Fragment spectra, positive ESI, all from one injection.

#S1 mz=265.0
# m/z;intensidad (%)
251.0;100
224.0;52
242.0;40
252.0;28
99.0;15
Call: Likely inorganic or metal-containing ion. A better scan would help confirm this. (p = 0.78). tR 33.2 min. Energy setting: 20.

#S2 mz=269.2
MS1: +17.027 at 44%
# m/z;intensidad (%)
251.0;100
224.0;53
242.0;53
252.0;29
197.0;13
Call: Ion formula probably C15H29N2O2+. Another ion of the same compound would help confirm this. tR 31.8 min. Energy setting: 20.

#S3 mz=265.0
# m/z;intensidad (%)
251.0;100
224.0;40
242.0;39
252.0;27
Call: Likely inorganic or metal-containing ion. A better scan would help confirm this. (p = 0.77). tR 29.6 min. Energy setting: 20.

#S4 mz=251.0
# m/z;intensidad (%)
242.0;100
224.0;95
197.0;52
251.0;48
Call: Likely inorganic or metal-containing ion. A better scan would help confirm this. (p = 0.78). tR 29.6 min. Energy setting: 20.

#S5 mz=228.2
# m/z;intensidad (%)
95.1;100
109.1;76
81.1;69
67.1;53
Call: Ion formula probably C13H26NO2+. A better scan would help confirm this. tR 30.8 min. Energy setting: 20.

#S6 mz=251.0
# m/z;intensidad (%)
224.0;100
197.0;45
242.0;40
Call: Likely inorganic or metal-containing ion. A better scan would help confirm this. (p = 0.69). tR 30.0 min. Energy setting: 20.

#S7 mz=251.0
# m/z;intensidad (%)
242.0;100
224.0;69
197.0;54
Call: Likely inorganic or metal-containing ion. A better scan would help confirm this. (p = 0.62). tR 32.0 min. Energy setting: 20.

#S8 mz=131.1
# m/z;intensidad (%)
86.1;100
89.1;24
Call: Ion formula probably C6H15N2O+. A better scan would help confirm this. tR 34.2 min. Energy setting: 20.

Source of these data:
Sample origin: Homo sapiens
Instrument: Bruker Impact II QqTOF
Material: serum
Method: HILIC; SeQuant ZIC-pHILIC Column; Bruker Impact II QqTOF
Clinical group: decompensated NAFLD-related cirrhosis
Sample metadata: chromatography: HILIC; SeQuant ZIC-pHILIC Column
Dataset: Cirrhosis-related metabolomics study
